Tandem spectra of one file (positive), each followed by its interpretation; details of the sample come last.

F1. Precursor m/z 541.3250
very strong (over 60%):
215.128 [C11H19O4+]
strong (25 to 60%):
89.060 [C4H9O2+], 523.310 [C25H47O11+ (H2O lost)]
medium (5 to 25%):
87.046, 124.082, 133.087, 144.079, 146.096, 177.111, 197.112, 216.132, 221.139 [C10H21O5+], 243.151, 259.155 [C13H23O5+], 303.181 [C15H27O6+], 347.204, 371.228 [C16H35O9+ (C9H14O3 lost)], 524.312
weak (up to 5%):
102.067, 105.075, 188.108, 189.114, 257.816, 285.847, 391.236, 435.264, 507.534, 533.640
-> Tentative composition C25H49O12+. A better scan would help confirm this. Retention 3.8 min.
Ranked candidates for C25H48O12 [M+H]+: O=C(O)CCCCCCCC(=O)OCCOCCOCCOCCOCCOCCOCCOCCO (in silico), p=12% | something else, p=88%

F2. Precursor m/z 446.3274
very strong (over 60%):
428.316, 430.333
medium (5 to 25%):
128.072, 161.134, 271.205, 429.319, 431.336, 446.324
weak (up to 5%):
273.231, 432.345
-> Ion formula C27H44NO4+; adduct and structure open. Retention 3.8 min.

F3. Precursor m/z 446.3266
very strong (over 60%):
428.317 [C27H42NO3+ (H2O lost)]
strong (25 to 60%):
429.319, 430.335
medium (5 to 25%):
89.061, 128.074, 161.133 [C12H17+], 177.114, 271.206 [C19H27O+ (C8H17NO3 lost)]
weak (up to 5%):
108.876, 127.097, 133.086, 147.118, 162.136, 165.090, 175.106, 196.088, 236.136, 272.208, 274.118, 352.179, 426.323, 431.338, 440.281, 444.316
-> Ion formula C27H44NO4+; adduct and structure open. A better scan would help confirm this. Retention 3.9 min.

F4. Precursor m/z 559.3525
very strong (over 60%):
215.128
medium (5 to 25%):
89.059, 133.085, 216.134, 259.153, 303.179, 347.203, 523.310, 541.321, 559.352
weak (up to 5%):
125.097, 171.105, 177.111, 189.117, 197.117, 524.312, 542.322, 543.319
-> Low-mass fragments fit 89.059 C4H9O2+. Ranked ion formulas (unconfirmed): C27H51N4O6S+ (80% of fragment height). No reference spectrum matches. Retention 3.8 min.

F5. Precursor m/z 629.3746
very strong (over 60%):
215.129 [C11H19O4+]
strong (25 to 60%):
611.367 [C29H55O13+ (H2O lost)]
medium (5 to 25%):
89.059 [C4H9O2+], 125.097 [C8H13O+], 133.085, 177.114, 216.130, 217.126, 259.153, 267.113, 303.182 [C15H27O6+], 315.158, 629.378 [precursor]
weak (up to 5%):
87.045 [C4H7O2+], 129.071, 135.081 [C9H11O+], 164.119, 197.117 [C11H17O3+], 336.872, 391.228, 427.828, 450.242, 525.311, 567.202, 609.334, 609.897, 612.372, 613.374
-> C29H57O14+; most likely C29H56O14 as [M+H]+. No structure assigned. A better scan would help confirm this. Retention 3.9 min.
Ranked candidates for C29H56O14 [M+H]+: C#CCOCCOCCOCCOCCOCCOCCOCCOCCOCCOCCOCCOCCOCCO, p=35% | something else, p=65%

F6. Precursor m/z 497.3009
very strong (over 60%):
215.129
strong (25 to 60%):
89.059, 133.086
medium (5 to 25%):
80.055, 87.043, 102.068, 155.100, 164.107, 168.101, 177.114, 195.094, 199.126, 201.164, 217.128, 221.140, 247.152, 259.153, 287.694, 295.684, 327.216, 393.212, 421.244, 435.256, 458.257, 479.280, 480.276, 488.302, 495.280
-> Low-mass fragments fit 89.059 C4H9O2+, 87.043 C4H7O2+. Commonly read as 89.059 (polyethylene glycol unit), though other structures fit. No formula scored well. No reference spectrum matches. Retention 3.8 min.

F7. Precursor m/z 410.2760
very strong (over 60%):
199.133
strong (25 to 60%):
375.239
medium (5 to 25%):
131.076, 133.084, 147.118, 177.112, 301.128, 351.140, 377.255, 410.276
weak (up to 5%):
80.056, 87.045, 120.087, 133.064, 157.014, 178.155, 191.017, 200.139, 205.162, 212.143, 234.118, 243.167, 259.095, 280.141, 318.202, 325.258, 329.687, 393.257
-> Mass differences fit H2O + NH3 to 375.239. Ranked ion formulas (unconfirmed): C19H40NO8+ (44% of fragment height). If right, neutral C19H36O8, [M+NH4]+. Assuming C19H40NO8+: fragment formulas: 375.239 C19H35O7+, 199.133 C11H19O3+, 177.112 C8H17O4+, 157.014 C6H5O5+, 87.045 C4H7O2+. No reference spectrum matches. Retention 3.9 min.

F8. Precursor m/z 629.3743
very strong (over 60%):
215.127 [C11H19O4+]
strong (25 to 60%):
611.369
medium (5 to 25%):
89.059, 133.086, 135.079, 177.115, 216.136, 217.138, 259.152, 260.151, 265.155, 303.182 [C15H27O6+], 347.205, 523.303, 525.308 [C28H45O9+ (CH12O5 lost)], 612.375, 615.394, 629.374 [precursor]
weak (up to 5%):
110.858, 125.100, 221.131, 267.116, 480.292, 547.345, 613.365, 626.281, 626.328, 627.395
-> C29H57O14+; most likely C29H56O14 as [M+H]+. No structure assigned. A better scan would help confirm this. Retention 3.9 min.
Ranked candidates for C29H56O14 [M+H]+: C#CCOCCOCCOCCOCCOCCOCCOCCOCCOCCOCCOCCOCCOCCO, p=35% | something else, p=65%

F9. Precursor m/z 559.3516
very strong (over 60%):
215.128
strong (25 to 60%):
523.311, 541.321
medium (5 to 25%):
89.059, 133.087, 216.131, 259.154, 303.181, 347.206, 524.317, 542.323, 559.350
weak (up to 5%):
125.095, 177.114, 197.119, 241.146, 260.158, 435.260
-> Low-mass fragments fit 89.059 C4H9O2+. No formula scored well. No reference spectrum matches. Retention 3.8 min.

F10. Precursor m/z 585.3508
very strong (over 60%):
215.128 [C11H19O4+]
strong (25 to 60%):
89.060 [C4H9O2+], 133.086, 567.329
medium (5 to 25%):
87.046, 146.092, 177.111, 195.088, 216.132, 241.144 [C13H21O4+], 243.305, 259.161, 261.092 [C18H13O2+], 303.181 [C15H27O6+], 347.214, 391.225, 479.281, 558.017
weak (up to 5%):
83.047, 93.073, 144.097, 145.098, 194.918, 199.124, 285.307, 287.684, 479.570, 510.260
-> Tentative composition C27H53O13+. A better scan would help confirm this. Retention 3.8 min.
Ranked candidates for C27H52O13 [M+H]+: C#CCOCCOCCOCCOCCOCCOCCOCCOCCOCCOCCOCCOCCO, p=24% | something else, p=76%

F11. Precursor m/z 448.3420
very strong (over 60%):
430.332 [C27H44NO3+ (H2O lost)]
strong (25 to 60%):
431.334
medium (5 to 25%):
128.072, 448.344 [precursor]
weak (up to 5%):
133.087, 161.134, 255.216, 428.312, 432.340
-> Ion formula C27H46NO4+; adduct and structure open. A better scan would help confirm this. Retention 3.7 min.

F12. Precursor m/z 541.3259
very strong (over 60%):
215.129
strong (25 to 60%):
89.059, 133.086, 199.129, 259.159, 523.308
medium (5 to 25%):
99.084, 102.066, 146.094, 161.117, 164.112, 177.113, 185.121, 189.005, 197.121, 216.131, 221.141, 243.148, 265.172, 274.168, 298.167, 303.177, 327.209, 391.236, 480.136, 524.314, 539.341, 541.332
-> Low-mass fragments fit 102.066 C3H8N3O+, 89.059 C4H9O2+. Commonly read as 89.059 (polyethylene glycol unit), though other structures fit. No formula scored well. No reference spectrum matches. Retention 3.8 min.

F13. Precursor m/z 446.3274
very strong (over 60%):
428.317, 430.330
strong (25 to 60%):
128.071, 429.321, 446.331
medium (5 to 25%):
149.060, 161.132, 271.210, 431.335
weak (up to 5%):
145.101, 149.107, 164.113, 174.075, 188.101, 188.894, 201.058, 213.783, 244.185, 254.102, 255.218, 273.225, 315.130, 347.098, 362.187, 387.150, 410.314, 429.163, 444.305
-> Ion formula C27H44NO4+; adduct and structure open. A better scan would help confirm this. Retention 3.8 min.

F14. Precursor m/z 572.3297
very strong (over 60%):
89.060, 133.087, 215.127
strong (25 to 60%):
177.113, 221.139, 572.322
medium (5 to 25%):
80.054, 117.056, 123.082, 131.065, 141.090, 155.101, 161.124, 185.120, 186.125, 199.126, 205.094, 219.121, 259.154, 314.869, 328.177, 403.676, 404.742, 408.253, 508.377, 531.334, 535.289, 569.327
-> Low-mass fragments fit 117.056 C5H9O3+, 89.060 C4H9O2+. Commonly read as 89.060 (polyethylene glycol unit), though other structures fit. No formula scored well. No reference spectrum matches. Retention 3.9 min.

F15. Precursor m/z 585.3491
very strong (over 60%):
215.128 [C11H19O4+]
strong (25 to 60%):
89.060 [C4H9O2+], 133.086
medium (5 to 25%):
124.079, 155.096, 177.113 [C8H17O4+], 199.127, 216.132, 221.140, 243.161 [C13H23O4+], 259.157, 301.842, 303.185, 391.236, 523.311 [C25H47O11+ (C2H6O2 lost)], 567.339 [C27H51O12+ (H2O lost)], 568.341, 578.357, 583.352, 585.346 [precursor]
weak (up to 5%):
131.064, 208.132, 226.118, 262.976, 265.167, 355.217, 479.285 [C23H43O10+ (C4H10O3 lost)], 544.708
-> C27H53O13+; most likely C27H52O13 as [M+H]+. No structure assigned. A better scan would help confirm this. Retention 3.9 min.
Ranked candidates for C27H52O13 [M+H]+: O=C(O)CCCCCCCC(=O)OCCOCCOCCOCCOCCOCCOCCOCCOCCO (in silico), p=7% | C#CCOCCOCCOCCOCCOCCOCCOCCOCCOCCOCCOCCOCCO, p=5% | something else, p=88%

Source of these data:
Organism or sample type: Homo sapiens
Acquired on: maXis impact HD
Sample: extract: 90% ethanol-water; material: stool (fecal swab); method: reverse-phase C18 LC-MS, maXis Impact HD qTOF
Project: American Gut Phase 1 - Metabolomics
